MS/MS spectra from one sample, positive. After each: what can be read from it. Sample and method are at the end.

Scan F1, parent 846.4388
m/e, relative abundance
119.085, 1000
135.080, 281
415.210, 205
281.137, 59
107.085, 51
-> [2M+NH4]+ of C24H30O6; a weak lead is Dimethyldibenzylidene sorbitol, Cc1ccc(C2OC3COC(c4ccc(C)c(C)c4)OC3C(C(O)CO)O2)cc1C or something close to it. Another ion of the same compound would help confirm this. Observed at 269 s.
Annotated peaks: 107.085 = C8H11+ | 119.085 = C9H11+ | 135.080 = C9H11O+ | 281.137 = C15H21O5+ | 415.210 = C24H31O6+

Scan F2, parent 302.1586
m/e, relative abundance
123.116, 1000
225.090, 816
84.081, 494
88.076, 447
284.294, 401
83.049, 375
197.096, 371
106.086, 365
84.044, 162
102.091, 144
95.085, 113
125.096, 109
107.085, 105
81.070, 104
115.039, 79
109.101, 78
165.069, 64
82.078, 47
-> Likely formula C14H23NO6 ([M+H]+, ion C14H24NO6+). Another ion of the same compound would help confirm this. Observed at 274 s.
Annotated peaks: 81.070 = C6H9+ | 83.049 = C5H7O+ | 84.044 = C4H6NO+ | 84.081 = C5H10N+ | 88.076 = C4H10NO+ | 95.085 = C7H11+ | 102.091 = C5H12NO+ | 106.086 = C4H12NO2+ (C10H12O4 lost) | 107.085 = C8H11+ (C6H13NO6 lost) | 109.101 = C8H13+ (C6H11NO6 lost) | 115.039 = C5H7O3+ (C9H17NO3 lost) | 123.116 = C9H15+ (C5H9NO6 lost) | 125.096 = C8H13O+ (C6H11NO5 lost) | 165.069 = C13H9+ (CH15NO6 lost)

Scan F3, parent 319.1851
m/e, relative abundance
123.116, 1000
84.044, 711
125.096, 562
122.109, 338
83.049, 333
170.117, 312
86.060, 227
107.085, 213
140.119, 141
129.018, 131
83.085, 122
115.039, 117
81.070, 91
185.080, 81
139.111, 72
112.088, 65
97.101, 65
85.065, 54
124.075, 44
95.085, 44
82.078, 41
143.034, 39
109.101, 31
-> Ranked ion formulas (unconfirmed): C14H27N2O6+, score 0.68. If right, neutral C14H26N2O6, [M+H]+. If C14H27N2O6+: assigned ions: 185.080 C9H13O4+, 170.117 C9H16NO2+, 139.111 C9H15O+, 129.018 C5H5O4+, 125.096 C8H13O+, 124.075 C7H10NO+, 123.116 C9H15+, 115.039 C5H7O3+, 107.085 C8H11+, 97.101 C7H13+, 95.085 C7H11+, 86.060 C4H8NO+, 85.065 C5H9O+, 84.044 C4H6NO+, 83.085 C6H11+, 83.049 C5H7O+, 81.070 C6H9+. Observed at 273 s.

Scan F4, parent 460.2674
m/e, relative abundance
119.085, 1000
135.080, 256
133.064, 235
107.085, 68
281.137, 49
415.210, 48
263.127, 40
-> Likely formula C26H34O6 ([M+NH4]+, ion C26H38NO6+). A better scan would help confirm this. Observed at 281 s.
Annotated peaks: 107.085 = C8H11+ | 119.085 = C9H11+ | 133.064 = C9H9O+ | 135.080 = C9H11O+ | 263.127 = C15H19O4+ (C11H19NO2 lost) | 281.137 = C15H21O5+ (C11H17NO lost) | 415.210 = C24H31O6+ (C2H7N lost)

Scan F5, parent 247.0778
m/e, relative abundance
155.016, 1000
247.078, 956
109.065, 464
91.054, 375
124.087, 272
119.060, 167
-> [M+H]+ of C14H14O2S; best candidate, uncertain: 1-methyl-4-(4-methylphenyl)sulfonylbenzene, Cc1ccc(S(=O)(=O)c2ccc(C)cc2)cc1. Class: Benzene and substituted derivatives. Observed at 272 s.
Chance of each structure for C14H14O2S [M+H]+: 1-methyl-4-(4-methylphenyl)sulfonylbenzene, Cc1ccc(S(=O)(=O)c2ccc(C)cc2)cc1 0.63 | 1-methyl-2-(2-methylphenyl)sulfonylbenzene, Cc1ccccc1S(=O)(=O)c1ccccc1C 0.04 | 1-methyl-3-(3-methylphenyl)sulfonylbenzene, Cc1cccc(S(=O)(=O)c2cccc(C)c2)c1 0.03 | none of these 0.30
Annotated peaks: 91.054 = C7H7+ (C7H8O2S lost) | 109.065 = C7H9O+ (C7H6OS lost) | 155.016 = C7H7O2S+ (C7H8 lost) | 247.078 = precursor

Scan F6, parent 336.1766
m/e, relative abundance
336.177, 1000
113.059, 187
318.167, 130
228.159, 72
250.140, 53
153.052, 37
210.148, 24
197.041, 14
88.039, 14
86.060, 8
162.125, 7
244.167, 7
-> Likely formula C16H27NO5 ([M+Na]+, ion C16H27NNaO5+). Observed at 259 s.
Annotated peaks: 86.060 = C4H8NO+ | 88.039 = C3H6NO2+ | 113.059 = C6H9O2+ | 153.052 = C6H10NaO3+ (C10H17NO2 lost) | 197.041 = C7H10NaO5+ (C9H17N lost) | 210.148 = C12H20NO2+ (C4H7NaO3 lost) | 228.159 = C12H22NO3+ (C4H5NaO2 lost) | 250.140 = C12H21NNaO3+ (C4H6O2 lost) | 318.167 = C16H25NNaO4+ (H2O lost) | 336.177 = precursor

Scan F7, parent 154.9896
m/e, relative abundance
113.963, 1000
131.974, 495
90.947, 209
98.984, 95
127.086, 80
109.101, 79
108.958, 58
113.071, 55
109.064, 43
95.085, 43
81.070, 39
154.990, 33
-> Reads as inorganic or metal-containing ion. Observed at 278 s.

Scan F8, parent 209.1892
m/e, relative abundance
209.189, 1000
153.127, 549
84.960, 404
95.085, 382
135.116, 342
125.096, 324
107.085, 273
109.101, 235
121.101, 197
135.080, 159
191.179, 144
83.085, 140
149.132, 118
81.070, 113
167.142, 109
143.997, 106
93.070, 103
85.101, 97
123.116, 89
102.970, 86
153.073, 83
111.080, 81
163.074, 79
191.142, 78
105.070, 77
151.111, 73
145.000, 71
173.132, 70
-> The ion is C14H25O+. Observed at 261 s.
Chance of each structure for C14H26O2 [M+H-H2O]+: 2,4,7,9-Tetramethyl-5-decyne-4,7-diol, CC(C)CC(C)(O)C#CC(C)(O)CC(C)C 0.30 | none of these 0.70
Annotated peaks: 81.070 = C6H9+ (C8H16O lost) | 83.085 = C6H11+ (C8H14O lost) | 85.101 = C6H13+ (C8H12O lost) | 93.070 = C7H9+ (C7H16O lost) | 95.085 = C7H11+ (C7H14O lost) | 105.070 = C8H9+ (C6H16O lost) | 107.085 = C8H11+ (C6H14O lost) | 109.101 = C8H13+ (C6H12O lost) | 111.080 = C7H11O+ (C7H14 lost) | 121.101 = C9H13+ (C5H12O lost) | 123.116 = C9H15+ (C5H10O lost) | 125.096 = C8H13O+ (C6H12 lost) | 135.116 = C10H15+ (C4H10O lost) | 149.132 = C11H17+ (C3H8O lost) | 151.111 = C10H15O+ (C4H10 lost) | 153.127 = C10H17O+ (C4H8 lost) | 167.142 = C11H19O+ (C3H6 lost) | 191.179 = C14H23+ (H2O lost) | 209.189 = precursor

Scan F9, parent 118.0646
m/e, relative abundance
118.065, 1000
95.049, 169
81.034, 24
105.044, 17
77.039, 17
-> Tentative composition C8H8N+. Observed at 272 s.

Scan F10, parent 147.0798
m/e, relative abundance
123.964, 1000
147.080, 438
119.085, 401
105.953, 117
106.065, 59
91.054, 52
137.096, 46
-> Tentative composition C10H11O+. Some main peaks are unassigned, so the spectrum may be mixed. Observed at 283 s.

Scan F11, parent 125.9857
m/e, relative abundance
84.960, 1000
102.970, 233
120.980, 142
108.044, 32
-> Probably not a sample metabolite as such: calcium adduct ion, CaC3H4NO2+. Observed at 262 s.

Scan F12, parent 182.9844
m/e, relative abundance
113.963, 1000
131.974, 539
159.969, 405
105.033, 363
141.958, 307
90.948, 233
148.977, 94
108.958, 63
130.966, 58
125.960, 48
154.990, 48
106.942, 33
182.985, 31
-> Reads as inorganic or metal-containing ion. Observed at 272 s.

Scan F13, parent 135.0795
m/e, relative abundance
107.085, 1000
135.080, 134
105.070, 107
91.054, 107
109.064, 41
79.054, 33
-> Likely formula C9H10O ([M+H]+, ion C9H11O+). Class: Benzene and substituted derivatives. Observed at 268 s.
Chance of each structure for C9H10O [M+H]+: 3,4-Dimethylbenzaldehyde, Cc1ccc(C=O)cc1C 0.15 | 2,4-Dimethylbenzaldehyde, Cc1ccc(C=O)c(C)c1 0.07 | 3,5-Dimethylbenzaldehyde, Cc1cc(C)cc(C=O)c1 0.04 | none of these 0.74
Annotated peaks: 91.054 = C7H7+ (C2H4O lost) | 105.070 = C8H9+ (CH2O lost) | 107.085 = C8H11+ (CO lost) | 109.064 = C7H9O+ (C2H2 lost) | 135.080 = precursor

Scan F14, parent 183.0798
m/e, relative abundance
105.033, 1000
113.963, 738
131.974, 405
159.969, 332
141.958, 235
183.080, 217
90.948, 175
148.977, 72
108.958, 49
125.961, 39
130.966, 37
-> Likely Benzophenone, O=C(c1ccccc1)c1ccccc1 (C13H10O, [M+H]+). Some main peaks are unassigned, so the spectrum may be mixed. Observed at 263 s.

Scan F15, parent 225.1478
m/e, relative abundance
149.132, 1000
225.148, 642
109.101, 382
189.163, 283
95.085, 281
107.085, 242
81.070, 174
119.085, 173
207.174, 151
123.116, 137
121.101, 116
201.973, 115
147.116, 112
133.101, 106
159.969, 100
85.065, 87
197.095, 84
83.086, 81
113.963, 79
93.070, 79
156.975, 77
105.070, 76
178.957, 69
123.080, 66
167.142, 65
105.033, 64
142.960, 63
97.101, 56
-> Likely formula C13H20O3 ([M+H]+, ion C13H21O3+). Observed at 259 s.
Annotated peaks: 81.070 = C6H9+ (C7H12O3 lost) | 83.086 = C6H11+ (C7H10O3 lost) | 85.065 = C5H9O+ (C8H12O2 lost) | 93.070 = C7H9+ (C6H12O3 lost) | 95.085 = C7H11+ (C6H10O3 lost) | 97.101 = C7H13+ (C6H8O3 lost) | 105.033 = C7H5O+ (C6H16O2 lost) | 105.070 = C8H9+ (C5H12O3 lost) | 107.085 = C8H11+ (C5H10O3 lost) | 109.101 = C8H13+ (C5H8O3 lost) | 119.085 = C9H11+ (C4H10O3 lost) | 121.101 = C9H13+ (C4H8O3 lost) | 123.080 = C8H11O+ (C5H10O2 lost) | 123.116 = C9H15+ (C4H6O3 lost) | 133.101 = C10H13+ (C3H8O3 lost) | 147.116 = C11H15+ (C2H6O3 lost) | 149.132 = C11H17+ (C2H4O3 lost) | 167.142 = C11H19O+ (C2H2O2 lost) | 225.148 = precursor

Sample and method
Source: Homo sapiens
Acquired on: Q Exactive
Preparation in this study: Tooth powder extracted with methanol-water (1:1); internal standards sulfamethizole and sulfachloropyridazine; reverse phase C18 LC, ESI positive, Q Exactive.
This injection: method: C18 reverse phase, ESI positive, Q Exactive; material: tooth powder; clinical group: no disease reported; extract: methanol-water (1:1)
Title: phase2 1000 teeth
